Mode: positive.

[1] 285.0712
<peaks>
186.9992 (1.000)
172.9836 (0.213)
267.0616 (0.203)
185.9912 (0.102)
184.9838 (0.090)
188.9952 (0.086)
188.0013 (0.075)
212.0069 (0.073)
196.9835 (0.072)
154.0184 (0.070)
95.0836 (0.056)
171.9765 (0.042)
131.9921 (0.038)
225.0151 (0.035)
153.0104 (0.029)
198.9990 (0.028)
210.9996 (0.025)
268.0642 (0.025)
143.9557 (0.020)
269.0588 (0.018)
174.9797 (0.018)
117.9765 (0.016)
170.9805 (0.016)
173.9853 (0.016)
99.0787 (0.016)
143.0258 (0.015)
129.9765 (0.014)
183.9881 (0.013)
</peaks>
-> [M+H]+ of C12H16N2O2S2; best candidate, uncertain: CCCCCC(=O)Nc1c2sscc-2n(C)c1=O. (p = 0.65). Observed at 454 s.
Assigned peaks: 267.0616 = C12H15N2OS2+ (H2O lost); 196.9835 = C7H5N2OS2+ (C5H12O lost); 186.9992 = C6H7N2OS2+ (C6H10O lost); 184.9838 = C6H5N2OS2+ (C6H12O lost); 172.9836 = C5H5N2OS2+ (C7H12O lost); 95.0836 = C7H11+ (C5H6N2O2S2 lost)
Candidates for C12H16N2O2S2 [M+H]+, with the chance of each: CCCCCC(=O)Nc1c2sscc-2n(C)c1=O 0.65; CCC(C)CC(=O)Nc1c2sscc-2n(C)c1=O 0.06; none of these 0.29

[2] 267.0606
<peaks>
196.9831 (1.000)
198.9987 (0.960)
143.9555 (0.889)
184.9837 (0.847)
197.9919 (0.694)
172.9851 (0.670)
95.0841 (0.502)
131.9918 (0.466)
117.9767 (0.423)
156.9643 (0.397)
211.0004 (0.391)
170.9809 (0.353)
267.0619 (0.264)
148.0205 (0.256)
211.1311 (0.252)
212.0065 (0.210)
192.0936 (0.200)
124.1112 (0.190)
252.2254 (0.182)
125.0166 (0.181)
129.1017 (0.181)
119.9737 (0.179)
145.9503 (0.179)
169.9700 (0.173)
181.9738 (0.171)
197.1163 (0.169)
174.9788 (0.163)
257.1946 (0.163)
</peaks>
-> Ion formula probably C12H15N2OS2+. (p = 0.53). Observed at 456 s.
Assigned peaks: 267.0619 = C12H15N2OS2+ precursor; 198.9987 = C7H7N2OS2+ (C5H8 lost); 196.9831 = C7H5N2OS2+ (C5H10 lost); 184.9837 = C6H5N2OS2+ (C6H10 lost); 169.9700 = C6H4NOS2+ (C6H11N lost); 148.0205 = C8H6NS+ (C4H9NOS lost); 143.9555 = C4H2NOS2+ (C8H13N lost); 131.9918 = C4H6NS2+ (C8H9NO lost); 125.0166 = C5H5N2S+ (C7H10OS lost); 117.9767 = C3H4NS2+ (C9H11NO lost); 95.0841 = C7H11+ (C5H4N2OS2 lost)

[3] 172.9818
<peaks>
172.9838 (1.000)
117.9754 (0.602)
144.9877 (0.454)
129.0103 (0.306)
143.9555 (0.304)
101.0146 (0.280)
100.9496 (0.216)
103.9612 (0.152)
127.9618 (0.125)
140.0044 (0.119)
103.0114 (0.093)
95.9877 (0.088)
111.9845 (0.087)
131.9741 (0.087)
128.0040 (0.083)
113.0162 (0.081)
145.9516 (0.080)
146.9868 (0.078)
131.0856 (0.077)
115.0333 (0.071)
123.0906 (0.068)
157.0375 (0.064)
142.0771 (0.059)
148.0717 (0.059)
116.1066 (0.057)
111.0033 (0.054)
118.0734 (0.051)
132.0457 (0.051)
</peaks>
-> Ion C5H5N2OS2+, likely [M+H]+ of C5H4N2OS2; structure open. (p = 0.81). Observed at 458 s.
Assigned peaks: 172.9838 = C5H5N2OS2+ precursor; 144.9877 = C4H5N2S2+ (CO lost); 143.9555 = C4H2NOS2+ (CH3N lost); 129.0103 = C4H5N2OS+ (CS lost); 127.9618 = C4H2NS2+ (CH3NO lost); 117.9754 = C3H4NS2+ (C2HNO lost); 113.0162 = C4H5N2S+ (COS lost); 111.9845 = C4H2NOS+ (CH3NS lost); 103.9612 = C2H2NS2+ (C3H3NO lost); 101.0146 = C3H5N2S+ (C2OS lost); 100.9496 = C3HS2+ (C2H4N2O lost); 95.9877 = C4H2NS+ (CH3NOS lost)

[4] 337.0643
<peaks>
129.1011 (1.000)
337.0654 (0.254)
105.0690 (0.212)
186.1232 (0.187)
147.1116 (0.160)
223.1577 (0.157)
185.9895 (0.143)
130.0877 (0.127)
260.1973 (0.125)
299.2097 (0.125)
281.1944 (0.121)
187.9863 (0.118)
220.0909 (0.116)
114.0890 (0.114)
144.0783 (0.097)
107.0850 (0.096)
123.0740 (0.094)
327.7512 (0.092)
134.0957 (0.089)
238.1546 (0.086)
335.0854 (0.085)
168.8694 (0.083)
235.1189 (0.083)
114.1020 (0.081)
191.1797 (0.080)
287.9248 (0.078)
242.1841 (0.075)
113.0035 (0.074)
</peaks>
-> Low-mass fragments fit 134.0957 C9H12N+, 107.0850 C8H11+. No confident formula. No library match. Observed at 463 s.

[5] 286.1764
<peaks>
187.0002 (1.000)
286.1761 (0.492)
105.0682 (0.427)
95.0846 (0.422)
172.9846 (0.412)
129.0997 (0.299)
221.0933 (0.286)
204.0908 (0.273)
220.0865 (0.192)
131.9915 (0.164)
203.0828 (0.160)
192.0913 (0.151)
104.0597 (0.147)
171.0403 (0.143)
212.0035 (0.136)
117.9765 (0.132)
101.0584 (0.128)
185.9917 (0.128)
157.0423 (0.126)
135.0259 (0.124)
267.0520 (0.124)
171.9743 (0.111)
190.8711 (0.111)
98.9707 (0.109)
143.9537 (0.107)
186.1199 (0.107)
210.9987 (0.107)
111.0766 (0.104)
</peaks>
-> Ion formula C16H25NNaO2+; adduct and structure open. Another ion of the same compound would help confirm this. Some main peaks are unassigned, so the spectrum may be mixed. Observed at 466 s.

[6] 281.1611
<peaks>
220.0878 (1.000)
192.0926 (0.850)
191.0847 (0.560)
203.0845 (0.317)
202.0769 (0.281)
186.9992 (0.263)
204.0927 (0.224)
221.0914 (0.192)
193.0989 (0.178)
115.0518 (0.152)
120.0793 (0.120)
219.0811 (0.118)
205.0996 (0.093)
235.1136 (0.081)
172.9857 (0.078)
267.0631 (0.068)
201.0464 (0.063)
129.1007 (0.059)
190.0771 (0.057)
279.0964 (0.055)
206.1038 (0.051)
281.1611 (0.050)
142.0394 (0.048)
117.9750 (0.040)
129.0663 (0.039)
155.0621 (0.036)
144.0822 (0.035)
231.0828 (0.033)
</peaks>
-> Formula candidates: C18H21N2O+ (70% of fragment height). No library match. Observed at 467 s.

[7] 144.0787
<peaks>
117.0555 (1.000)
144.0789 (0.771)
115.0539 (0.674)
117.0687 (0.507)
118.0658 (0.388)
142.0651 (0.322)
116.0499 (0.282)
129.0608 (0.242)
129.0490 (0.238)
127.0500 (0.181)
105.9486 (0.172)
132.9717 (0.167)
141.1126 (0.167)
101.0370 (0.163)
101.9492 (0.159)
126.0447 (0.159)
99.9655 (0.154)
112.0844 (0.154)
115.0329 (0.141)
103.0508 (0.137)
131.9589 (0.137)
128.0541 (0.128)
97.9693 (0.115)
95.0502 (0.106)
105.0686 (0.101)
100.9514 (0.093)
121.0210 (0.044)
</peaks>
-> Ion formula probably C10H10N+. (p = 0.66). Observed at 467 s.
Assigned peaks: 144.0789 = C10H10N+ precursor; 118.0658 = C8H8N+ (C2H2 lost); 117.0687 = C9H9+ (HCN lost); 116.0499 = C8H6N+ (C2H4 lost); 115.0539 = C9H7+ (CH3N lost); 105.0686 = C8H9+ (C2HN lost); 101.0370 = C8H5+ (C2H5N lost)

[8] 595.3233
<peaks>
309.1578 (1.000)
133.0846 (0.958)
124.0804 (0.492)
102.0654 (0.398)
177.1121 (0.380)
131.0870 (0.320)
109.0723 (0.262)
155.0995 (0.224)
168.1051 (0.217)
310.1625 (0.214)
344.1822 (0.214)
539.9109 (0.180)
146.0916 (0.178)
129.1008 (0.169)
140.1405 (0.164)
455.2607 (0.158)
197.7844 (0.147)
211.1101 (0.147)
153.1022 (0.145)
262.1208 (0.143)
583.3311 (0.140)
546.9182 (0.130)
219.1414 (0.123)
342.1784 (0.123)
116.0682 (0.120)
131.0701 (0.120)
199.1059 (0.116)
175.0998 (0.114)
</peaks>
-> Low-mass fragments fit 140.1405 C9H18N+, 116.0682 C5H10NO2+. No confident formula. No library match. Observed at 476 s.

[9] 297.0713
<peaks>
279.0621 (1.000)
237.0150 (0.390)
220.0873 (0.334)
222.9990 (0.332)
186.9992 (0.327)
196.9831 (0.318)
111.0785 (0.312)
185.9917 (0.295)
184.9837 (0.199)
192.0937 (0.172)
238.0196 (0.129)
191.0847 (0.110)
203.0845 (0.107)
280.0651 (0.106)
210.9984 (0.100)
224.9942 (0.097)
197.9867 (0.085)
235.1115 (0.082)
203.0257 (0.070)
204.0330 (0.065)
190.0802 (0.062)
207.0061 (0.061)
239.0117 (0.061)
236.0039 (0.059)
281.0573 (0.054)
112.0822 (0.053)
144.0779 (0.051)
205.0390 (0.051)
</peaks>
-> Formula candidates: C13H17N2O2S2+ (90% of fragment height). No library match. Observed at 481 s.

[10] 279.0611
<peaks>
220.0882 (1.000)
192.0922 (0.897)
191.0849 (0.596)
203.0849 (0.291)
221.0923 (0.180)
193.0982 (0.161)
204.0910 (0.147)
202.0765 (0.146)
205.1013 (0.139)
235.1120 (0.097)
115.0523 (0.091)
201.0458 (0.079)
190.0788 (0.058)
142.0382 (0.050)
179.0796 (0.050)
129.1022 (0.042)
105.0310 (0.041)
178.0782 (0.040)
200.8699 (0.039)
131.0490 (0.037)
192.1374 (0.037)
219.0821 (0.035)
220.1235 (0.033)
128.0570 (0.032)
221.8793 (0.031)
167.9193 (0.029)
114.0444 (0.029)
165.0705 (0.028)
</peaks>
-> Formula candidates: C15H16ClOS+ (68% of fragment height). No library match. Observed at 482 s.

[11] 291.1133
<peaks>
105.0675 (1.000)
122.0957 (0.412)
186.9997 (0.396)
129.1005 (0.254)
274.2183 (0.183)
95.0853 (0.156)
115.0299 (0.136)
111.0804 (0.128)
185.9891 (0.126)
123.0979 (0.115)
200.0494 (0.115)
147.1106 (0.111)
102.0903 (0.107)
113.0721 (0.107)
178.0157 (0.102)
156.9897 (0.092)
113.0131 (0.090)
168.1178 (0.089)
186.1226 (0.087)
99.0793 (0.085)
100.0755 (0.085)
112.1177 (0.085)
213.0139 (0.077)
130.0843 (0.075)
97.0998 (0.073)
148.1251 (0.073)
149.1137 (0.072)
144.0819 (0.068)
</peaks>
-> Neutral losses: C3H9NO2 to 200.0494. Low-mass fragments fit 122.0957 C8H12N+, 97.0998 C7H13+, 95.0853 C7H11+. No confident formula. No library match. Observed at 491 s.

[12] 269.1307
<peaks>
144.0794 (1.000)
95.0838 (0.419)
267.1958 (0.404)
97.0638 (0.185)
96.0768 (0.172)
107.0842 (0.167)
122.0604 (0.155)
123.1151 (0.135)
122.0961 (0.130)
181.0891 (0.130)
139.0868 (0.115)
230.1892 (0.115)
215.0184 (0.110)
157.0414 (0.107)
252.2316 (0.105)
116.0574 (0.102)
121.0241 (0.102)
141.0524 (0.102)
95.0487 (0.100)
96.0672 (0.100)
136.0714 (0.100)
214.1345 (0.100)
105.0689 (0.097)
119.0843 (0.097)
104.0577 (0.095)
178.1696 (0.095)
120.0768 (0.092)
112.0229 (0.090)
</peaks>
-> Low-mass fragments fit 139.0868 C7H11N2O+, 122.0961 C8H12N+. No confident formula. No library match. Observed at 492 s.

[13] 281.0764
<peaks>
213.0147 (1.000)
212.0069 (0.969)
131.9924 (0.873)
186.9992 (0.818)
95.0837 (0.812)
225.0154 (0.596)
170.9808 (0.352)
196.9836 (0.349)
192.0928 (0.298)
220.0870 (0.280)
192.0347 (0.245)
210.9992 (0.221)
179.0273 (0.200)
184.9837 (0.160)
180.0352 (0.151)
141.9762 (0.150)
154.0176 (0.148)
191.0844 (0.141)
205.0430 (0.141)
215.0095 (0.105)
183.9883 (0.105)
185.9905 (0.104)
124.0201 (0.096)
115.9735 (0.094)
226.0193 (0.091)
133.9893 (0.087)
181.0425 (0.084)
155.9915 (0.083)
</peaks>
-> Neutral losses: C5H8 to 213.0147. Formula candidates: C13H17N2OS2+ (94% of fragment height). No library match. Observed at 495 s.

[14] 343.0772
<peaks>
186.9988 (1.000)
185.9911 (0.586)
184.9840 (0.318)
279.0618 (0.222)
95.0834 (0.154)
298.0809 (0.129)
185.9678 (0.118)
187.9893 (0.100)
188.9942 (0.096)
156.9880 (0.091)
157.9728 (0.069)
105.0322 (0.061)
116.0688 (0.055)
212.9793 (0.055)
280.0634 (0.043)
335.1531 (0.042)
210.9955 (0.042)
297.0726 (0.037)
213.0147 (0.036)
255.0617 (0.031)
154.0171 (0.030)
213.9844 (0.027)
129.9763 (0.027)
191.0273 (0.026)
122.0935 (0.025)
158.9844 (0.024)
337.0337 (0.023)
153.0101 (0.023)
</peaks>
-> Neutral losses: CH2O2 + H2O to 279.0618. Low-mass fragments fit 116.0688 C5H10NO2+. Formula candidates: C14H19N2O4S2+ (97% of fragment height). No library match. Observed at 496 s.

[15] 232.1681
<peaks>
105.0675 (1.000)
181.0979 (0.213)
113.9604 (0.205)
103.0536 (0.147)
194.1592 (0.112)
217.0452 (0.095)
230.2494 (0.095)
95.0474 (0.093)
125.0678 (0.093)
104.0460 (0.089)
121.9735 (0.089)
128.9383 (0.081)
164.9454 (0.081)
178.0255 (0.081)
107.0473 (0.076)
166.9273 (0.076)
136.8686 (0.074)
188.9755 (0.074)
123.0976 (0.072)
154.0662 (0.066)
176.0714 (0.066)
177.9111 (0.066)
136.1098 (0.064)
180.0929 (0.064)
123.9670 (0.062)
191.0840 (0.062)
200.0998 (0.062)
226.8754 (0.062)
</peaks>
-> Ion formula probably C15H22NO+. (p = 0.77). Observed at 500 s.
Assigned peaks: 136.1098 = C9H14N+ (C6H8O lost); 107.0473 = C7H7O+ (C8H15N lost); 105.0675 = C8H9+ (C7H13NO lost); 103.0536 = C8H7+ (C7H15NO lost); 95.0474 = C6H7O+ (C9H15N lost)

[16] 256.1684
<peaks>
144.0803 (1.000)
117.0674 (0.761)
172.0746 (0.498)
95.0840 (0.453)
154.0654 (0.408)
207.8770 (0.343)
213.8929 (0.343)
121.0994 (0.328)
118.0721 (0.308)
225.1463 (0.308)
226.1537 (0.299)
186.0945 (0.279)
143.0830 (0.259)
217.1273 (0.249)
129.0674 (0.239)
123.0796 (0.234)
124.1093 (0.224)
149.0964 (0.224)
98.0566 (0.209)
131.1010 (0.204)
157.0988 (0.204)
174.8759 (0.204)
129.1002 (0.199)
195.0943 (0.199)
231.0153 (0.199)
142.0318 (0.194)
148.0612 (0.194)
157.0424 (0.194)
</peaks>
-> Ion formula probably C17H22NO+. Observed at 501 s.

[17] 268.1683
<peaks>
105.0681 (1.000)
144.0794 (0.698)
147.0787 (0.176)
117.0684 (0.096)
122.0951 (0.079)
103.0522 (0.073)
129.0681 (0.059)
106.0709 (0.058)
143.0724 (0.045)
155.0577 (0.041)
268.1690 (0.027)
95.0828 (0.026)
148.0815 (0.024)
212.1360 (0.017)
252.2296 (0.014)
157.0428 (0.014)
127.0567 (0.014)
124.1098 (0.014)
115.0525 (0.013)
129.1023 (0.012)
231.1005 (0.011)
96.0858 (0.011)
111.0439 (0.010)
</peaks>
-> Tentatively the lipid FA 10:4 amide of phenethylamine (C18H21NO, [M+H]+). (p = 0.59). Observed at 503 s.
Assigned peaks: 268.1690 = C18H22NO+ precursor; 147.0787 = C10H11O+ (C8H11N lost); 144.0794 = C10H10N+ (C8H12O lost); 129.0681 = C10H9+ (C8H13NO lost); 122.0951 = C8H12N+ (C10H10O lost); 117.0684 = C9H9+ (C9H13NO lost); 105.0681 = C8H9+ (C10H13NO lost); 103.0522 = C8H7+ (C10H15NO lost)

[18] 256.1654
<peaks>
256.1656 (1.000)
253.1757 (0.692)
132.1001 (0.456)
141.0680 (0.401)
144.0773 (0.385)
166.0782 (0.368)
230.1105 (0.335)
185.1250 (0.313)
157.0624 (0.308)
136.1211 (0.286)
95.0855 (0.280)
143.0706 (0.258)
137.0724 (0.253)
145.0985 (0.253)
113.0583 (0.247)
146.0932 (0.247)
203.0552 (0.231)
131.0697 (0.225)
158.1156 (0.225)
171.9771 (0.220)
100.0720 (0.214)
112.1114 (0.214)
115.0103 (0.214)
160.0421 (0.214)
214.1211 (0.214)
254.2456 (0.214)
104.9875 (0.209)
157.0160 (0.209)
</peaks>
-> Ion formula probably C17H22NO+. A better scan would help confirm this. Some main peaks are unassigned, so the spectrum may be mixed. Observed at 508 s.

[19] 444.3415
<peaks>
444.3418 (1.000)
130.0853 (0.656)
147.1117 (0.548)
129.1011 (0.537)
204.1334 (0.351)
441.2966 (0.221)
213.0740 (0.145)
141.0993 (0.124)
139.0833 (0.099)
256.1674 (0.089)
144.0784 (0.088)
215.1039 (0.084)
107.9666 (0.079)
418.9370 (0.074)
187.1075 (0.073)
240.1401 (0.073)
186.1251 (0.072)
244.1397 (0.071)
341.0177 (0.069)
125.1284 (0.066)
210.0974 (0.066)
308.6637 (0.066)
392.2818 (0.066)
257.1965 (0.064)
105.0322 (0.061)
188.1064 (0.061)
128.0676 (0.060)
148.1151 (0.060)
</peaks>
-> Formula candidates: C23H46N3O5+ (72% of fragment height). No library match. Observed at 512 s.

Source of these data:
Organism or sample type: Xenorhabdus
Mass spectrometer: impact
Study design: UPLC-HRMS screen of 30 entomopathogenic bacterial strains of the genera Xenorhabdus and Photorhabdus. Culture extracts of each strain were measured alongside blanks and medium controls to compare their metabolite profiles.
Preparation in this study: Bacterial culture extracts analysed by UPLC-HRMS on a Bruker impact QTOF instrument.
Title: Xenorhabdus Photorhabdus GoetheUni
MassIVE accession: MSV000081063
